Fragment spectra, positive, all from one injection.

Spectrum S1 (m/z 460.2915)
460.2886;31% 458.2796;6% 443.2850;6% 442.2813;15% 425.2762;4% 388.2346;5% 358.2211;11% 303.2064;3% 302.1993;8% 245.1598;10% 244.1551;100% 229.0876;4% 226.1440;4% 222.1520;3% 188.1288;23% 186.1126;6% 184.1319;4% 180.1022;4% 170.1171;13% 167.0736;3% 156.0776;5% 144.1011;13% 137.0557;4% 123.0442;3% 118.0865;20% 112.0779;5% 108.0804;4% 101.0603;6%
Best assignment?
Precursor loses H2O to 442.2813. Low-mass fragments fit 118.0865 C5H12NO2+, 101.0603 C5H9O2+. RT 201 s.

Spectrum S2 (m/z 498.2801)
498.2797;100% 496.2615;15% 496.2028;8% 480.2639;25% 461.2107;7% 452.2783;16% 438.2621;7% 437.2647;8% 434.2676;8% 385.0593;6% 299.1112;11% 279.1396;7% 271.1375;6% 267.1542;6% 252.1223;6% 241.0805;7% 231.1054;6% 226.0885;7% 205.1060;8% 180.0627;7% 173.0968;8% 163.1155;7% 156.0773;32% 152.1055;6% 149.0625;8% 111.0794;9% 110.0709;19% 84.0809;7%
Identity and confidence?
Precursor loses C2H4O2 to 438.2621. Low-mass fragments fit 110.0709 C5H8N3+, 84.0809 C5H10N+. Often a marker: 110.0709 (histidine immonium), 84.0809 (lysine or pipecolate immonium); isomers are possible. RT 206 s.

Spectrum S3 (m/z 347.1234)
347.1234;24%[C17H19N2O6+ (precursor)] 330.1143;20% 329.1142;94%[C17H17N2O5+ loss of H2O] 312.1054;19% 311.1022;100%[C17H15N2O4+ loss of 2 H2O] 301.1196;13%[C16H17N2O4+ loss of CH2O2] 294.1001;6% 293.0918;11%[C17H13N2O3+ loss of 3 H2O] 287.1044;5%[C15H15N2O4+ loss of C2H4O2] 284.1105;10% 283.1079;53%[C16H15N2O3+ loss of CH2O2 + H2O] 273.1252;6%[C15H17N2O3+ loss of C2H2O3] 273.0855;10% 269.0928;26%[C15H13N2O3+ loss of C2H6O3] 267.0763;8%[C15H11N2O3+ loss of C2H8O3] 265.0948;8% 257.0919;8%[C14H13N2O3+ loss of C3H6O3] 255.1142;15%[C15H15N2O2+ loss of C2H4O4] 255.0784;21%[C14H11N2O3+ loss of C3H8O3] 241.0979;11%[C14H13N2O2+ loss of C3H6O4] 237.0991;7% 231.0756;11%[C12H11N2O3+ loss of C5H8O3] 227.0806;12%[C13H11N2O2+ loss of C4H8O4] 213.1033;8%[C13H13N2O+ loss of C4H6O5] 213.0674;14%[C12H9N2O2+ loss of C5H10O4] 201.0642;9% 160.0384;6% 120.0812;6%[C8H10N+]
What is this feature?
Ion C17H19N2O6+, likely [M+H]+ of C17H18N2O6; structure open. RT 206 s.
Chance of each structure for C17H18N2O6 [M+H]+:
O=Cc1cc(CCC(=O)O)c(Cc2[nH]c(C=O)cc2CCC(=O)O)[nH]1 0.20
none of these 0.80

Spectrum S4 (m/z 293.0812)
293.0810;8%[C18H13O4+ (precursor)] 291.2026;6% 277.0835;12% 276.0750;11% 275.0769;6% 265.0860;10%[C17H13O3+ loss of CO] 253.0850;13% 248.0822;14% 247.0764;100%[C17H11O2+ loss of CH2O2] 237.0920;8%[C16H13O2+ loss of C2O2] 235.0731;7% 233.1734;6% 232.1736;7% 220.0826;6% 219.0845;19% 211.0736;19% 191.0855;13%[C15H11+ loss of C3H2O4] 168.1385;5% 163.1145;7% 161.0627;6% 153.0668;6% 150.0977;6% 136.0860;7% 135.0820;8% 132.0864;5% 131.0870;13% 121.0981;6% 109.0639;7%
What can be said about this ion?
Ion C18H13O4+, likely [M+H]+ of C18H12O4; structure open. A better scan would help confirm this. RT 211 s.

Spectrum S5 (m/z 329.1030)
293.0852;9% 278.1781;13% 277.0864;8% 266.0948;12%[C17H14O3+•] 265.0872;34%[C17H13O3+ loss of CH2O2 + H2O] 264.0778;7% 263.0714;39%[C17H11O3+ loss of CH6O3] 253.0856;20%[C16H13O3+ loss of C2H4O3] 249.0950;7% 248.0796;14% 247.0752;100%[C17H11O2+ loss of CH6O4] 238.0955;16% 237.0917;77%[C16H13O2+ loss of C2H4O4] 236.1254;8% 235.0759;16%[C16H11O2+ loss of C2H6O4] 223.0739;10% 221.0955;9%[C16H13O+ loss of C2H4O5] 220.0834;9% 219.0811;51%[C16H11O+ loss of C2H6O5] 218.0768;7% 212.0756;7% 211.0759;15%[C14H11O2+ loss of C4H6O4] 209.0974;12%[C15H13O+ loss of C3H4O5] 195.0816;11%[C14H11O+ loss of C4H6O5] 191.0863;26%[C15H11+ loss of C3H6O6] 145.0644;10%[C10H9O+ loss of C8H8O5] 144.0578;9% 107.0492;34%[C7H7O+]
Which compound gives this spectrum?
Ion C18H17O6+, likely [M+H]+ of C18H16O6; structure open. RT 211 s.

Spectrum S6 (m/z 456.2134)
456.2132;12%[C24H30N3O6+ (precursor)] 454.2490;7% 453.2896;8% 453.2460;10% 440.2645;8% 439.1983;7% 438.2019;6%[C24H28N3O5+ loss of H2O] 333.1491;9%[C22H21O3+ loss of C2H9N3O3] 317.1138;7%[C16H17N2O5+ loss of C8H13NO] 293.0945;6%[C17H13N2O3+ loss of C7H17NO3] 291.1357;8%[C15H19N2O4+ loss of C9H11NO2] 289.1186;18%[C15H17N2O4+ loss of C9H13NO2] 274.1676;6% 267.1263;8% 266.1182;10%[C17H16NO2+ loss of C7H14N2O4] 265.1179;100%[C13H17N2O4+ loss of C11H13NO2] 253.1391;5%[C9H21N2O6+] 224.0931;6%[C11H14NO4+] 193.1063;11% 192.1022;66%[C11H14NO2+] 164.1084;32%[C10H14NO+] 160.0985;18% 158.1210;8% 156.0788;5% 140.0753;7% 138.0898;10% 121.0638;5% 101.0626;8%
Which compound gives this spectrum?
Ion C24H30N3O6+, likely [M+H]+ of C24H29N3O6; structure open. RT 221 s.

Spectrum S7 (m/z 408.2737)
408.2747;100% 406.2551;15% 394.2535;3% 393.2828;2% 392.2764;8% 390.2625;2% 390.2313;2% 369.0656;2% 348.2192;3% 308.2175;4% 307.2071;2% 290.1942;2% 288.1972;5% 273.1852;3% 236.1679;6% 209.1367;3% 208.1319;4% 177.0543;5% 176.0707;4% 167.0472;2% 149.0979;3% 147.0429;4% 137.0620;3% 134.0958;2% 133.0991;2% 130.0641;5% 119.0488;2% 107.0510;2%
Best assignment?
Best ion formula, uncertain: C23H38NO5+. A better scan would help confirm this. RT 229 s.

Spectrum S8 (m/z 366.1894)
366.1892;100%[C17H29NNaO6+ (precursor)] 364.2068;4% 364.1733;4% 348.1791;5%[C17H27NNaO5+ loss of H2O] 347.1772;6% 332.1866;4% 304.1714;5% 209.1343;5%[C16H17+ loss of CH12NNaO6] 194.0811;19%[C10H12NO3+ loss of C7H17NaO3] 189.1002;6% 177.1292;6% 171.1190;6% 168.1009;5%[C7H15NNaO2+ loss of C10H14O4] 166.0844;4%[C7H13NNaO2+] 165.0786;4%[C9H11NO2+•] 164.1082;4%[C10H14NO+] 161.0564;4% 159.1189;5% 152.0700;13%[C8H10NO2+] 149.0994;5% 137.0510;7% 132.0822;5%[C9H10N+] 130.0705;5% 123.0829;8% 119.0502;5%[C8H7O+] 109.0650;8%[C7H9O+] 97.0665;7% 93.0698;6%[C7H9+]
Which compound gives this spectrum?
Ion C17H29NNaO6+, likely [M+Na]+ of C17H29NO6; structure open. Another ion of the same compound would help confirm this. RT 231 s.

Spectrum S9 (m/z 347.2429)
275.1998;52%[C18H27O2+ loss of H8O4] 248.1653;30% 231.1592;23% 230.1540;100% 202.1582;16% 177.1291;15% 163.1132;24%[C11H15O+ loss of C7H20O5] 159.1178;20%[C12H15+ loss of C6H20O6] 149.0962;36%[C10H13O+ loss of C8H22O5] 147.1160;33% 145.1007;30%[C11H13+] 135.1170;24%[C10H15+] 135.0798;16%[C9H11O+] 133.1008;21%[C10H13+] 131.0849;27%[C10H11+] 125.0964;44%[C8H13O+] 121.1019;41%[C9H13+] 119.0859;29%[C9H11+] 118.0672;14% 107.0861;28%[C8H11+] 105.0697;27%[C8H9+] 95.0875;15% 95.0526;15% 93.0698;22%[C7H9+] 91.0540;15%[C7H7+] 83.0862;17%[C6H11+] 83.0494;18%[C5H7O+] 81.0703;17%[C6H9+]
Identity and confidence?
Ion C18H35O6+, likely [M+H]+ of C18H34O6; structure open. Class: Fatty Acyls. A better scan would help confirm this. RT 232 s.

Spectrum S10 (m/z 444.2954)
444.2971;28%[C23H42NO7+ (precursor)] 442.2740;10% 441.2918;10% 441.2484;9% 427.2852;8% 426.2837;9%[C23H40NO6+ loss of H2O] 426.2576;9% 302.1967;31%[C15H28NO5+ loss of C8H14O2] 266.1828;12% 258.1712;39%[C13H24NO4+ loss of C10H18O3] 238.1861;7% 228.1596;38%[C12H22NO3+] 188.1284;14%[C9H18NO3+] 185.1314;7% 177.0561;8%[C10H9O3+] 172.1320;8% 161.1000;17% 160.0977;100%[C7H14NO3+] 144.1029;18%[C7H14NO2+] 142.0871;37%[C7H12NO2+] 136.0619;16% 130.0859;11%[C6H12NO2+] 125.0969;9%[C8H13O+] 119.0867;8%[C9H11+] 118.0871;27%[C5H12NO2+] 112.0756;9%[C6H10NO+] 101.0583;13% 100.0767;8%[C5H10NO+]
Annotation?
Best ion formula, uncertain: C23H42NO7+. A better scan would help confirm this. RT 239 s.

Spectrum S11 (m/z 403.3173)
403.3169;15%[C21H43N2O5+ (precursor)] 401.2881;8% 401.2391;6% 385.3060;13%[C21H41N2O4+ loss of H2O] 367.2957;30%[C21H39N2O3+ loss of 2 H2O] 367.2082;6% 349.2819;11% 331.2733;8%[C21H35N2O+ loss of H8O4] 306.2037;12% 288.1975;5% 247.1687;6% 234.1161;8% 204.1321;8% 203.1290;100%[C10H19O4+] 185.1179;70%[C10H17O3+] 171.1482;5% 149.0944;9% 140.1176;8% 139.1116;65%[C9H15O+] 135.0827;6% 131.0874;13% 121.1006;26%[C9H13+] 121.0674;6% 119.0848;6%[C9H11+] 112.0772;9% 97.0654;10%[C6H9O+] 95.0869;9% 86.0968;13%[C5H12N+]
Identity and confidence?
Best ion formula, uncertain: C21H43N2O5+. RT 241 s.

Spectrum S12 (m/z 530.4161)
530.4171;100%[C28H56N3O6+ (precursor)] 527.3428;1% 513.4081;5% 512.4059;15%[C28H54N3O5+ loss of H2O] 495.3989;6% 494.3948;17%[C28H52N3O4+ loss of 2 H2O] 457.3743;1% 440.3583;1% 439.3537;2%[C25H47N2O4+ loss of C3H9NO2] 421.3427;2%[C25H45N2O3+ loss of C3H11NO3] 350.2703;2% 298.2478;2%[C16H32N3O2+] 273.2361;1% 272.2340;7%[C14H30N3O2+] 256.2038;7% 230.2238;9%[C12H28N3O+] 213.1973;9%[C12H25N2O+] 199.1798;1%[C11H23N2O+] 183.1473;2% 181.0841;1% 179.0751;1% 157.1716;1% 145.1341;2%[C7H17N2O+] 140.1441;4%[C9H18N+] 129.1093;1% 128.1071;14%[C7H14NO+] 86.0960;2%[C5H12N+] 86.0606;1%[C4H8NO+]
What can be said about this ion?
Ion C28H56N3O6+, likely [M+H]+ of C28H55N3O6; structure open. RT 249 s.

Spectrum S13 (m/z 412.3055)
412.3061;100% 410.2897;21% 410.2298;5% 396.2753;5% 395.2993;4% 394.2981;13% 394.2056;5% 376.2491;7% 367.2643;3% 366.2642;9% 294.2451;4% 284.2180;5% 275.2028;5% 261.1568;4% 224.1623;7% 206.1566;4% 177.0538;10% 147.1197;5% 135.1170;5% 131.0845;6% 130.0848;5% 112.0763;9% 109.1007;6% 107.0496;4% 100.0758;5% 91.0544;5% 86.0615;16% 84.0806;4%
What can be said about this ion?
Best ion formula, uncertain: C23H42NO5+. RT 250 s.

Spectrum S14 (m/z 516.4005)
516.4000;100%[C27H54N3O6+ (precursor)] 514.3367;5% 514.2834;3% 499.3913;3% 499.2839;3% 498.3920;15%[C27H52N3O5+ loss of H2O] 481.3919;5%[C27H51N3O4+•] 480.3833;8%[C27H50N3O4+ loss of 2 H2O] 402.2633;3%[C19H36N3O6+ loss of C8H18] 401.1776;3% 359.2642;8% 358.2605;41%[C19H36NO5+ loss of C8H18N2O] 341.2534;5% 340.2494;25%[C19H34NO4+ loss of C8H20N2O2] 323.2421;11% 322.2367;25% 242.1881;5% 216.2064;11%[C11H26N3O+] 199.1823;4%[C11H23N2O+] 197.1309;3% 180.0688;3% 155.1184;7%[C8H15N2O+] 142.1242;5% 133.1012;4%[C10H13+] 133.0628;3% 128.0706;4%[C6H10NO2+] 126.0897;5% 100.0768;5%[C5H10NO+]
What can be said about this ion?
Best ion formula, uncertain: C27H54N3O6+. A better scan would help confirm this. RT 254 s.

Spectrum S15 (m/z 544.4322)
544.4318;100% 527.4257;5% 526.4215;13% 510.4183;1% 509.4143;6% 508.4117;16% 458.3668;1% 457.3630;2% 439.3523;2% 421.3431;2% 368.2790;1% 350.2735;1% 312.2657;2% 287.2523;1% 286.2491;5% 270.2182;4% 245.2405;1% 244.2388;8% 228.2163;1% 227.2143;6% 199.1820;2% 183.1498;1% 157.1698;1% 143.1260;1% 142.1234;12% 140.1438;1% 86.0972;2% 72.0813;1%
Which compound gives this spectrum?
Precursor loses H2O to 526.4215, 2 H2O to 508.4117. Formula candidates: C29H58N3O6+ (score 0.72, explains 73%). The first would be C29H57N3O6 as [M+H]+. Assuming C29H58N3O6+: assigned ions: 526.4215 C29H56N3O5+, 508.4117 C29H54N3O4+, 457.3630 C25H49N2O5+, 439.3523 C25H47N2O4+, 368.2790 C21H38NO4+, 312.2657 C17H34N3O2+, 286.2491 C15H32N3O2+, 270.2182 C14H28N3O2+, 244.2388 C13H30N3O+, 199.1820 C11H23N2O+, 183.1498 C10H19N2O+, 157.1698 C9H21N2+, 142.1234 C8H16NO+, 140.1438 C9H18N+, 86.0972 C5H12N+, 72.0813 C4H10N+. RT 256 s.

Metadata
Species: Ceratotherium simum simum
Acquired on: maXis
Study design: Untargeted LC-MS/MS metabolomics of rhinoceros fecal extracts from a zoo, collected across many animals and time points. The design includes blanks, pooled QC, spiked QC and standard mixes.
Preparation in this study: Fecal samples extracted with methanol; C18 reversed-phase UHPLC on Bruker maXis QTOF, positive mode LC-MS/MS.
Method: C18 UHPLC, Bruker maXis QTOF, positive mode
Material: feces
Extract: methanol
Title: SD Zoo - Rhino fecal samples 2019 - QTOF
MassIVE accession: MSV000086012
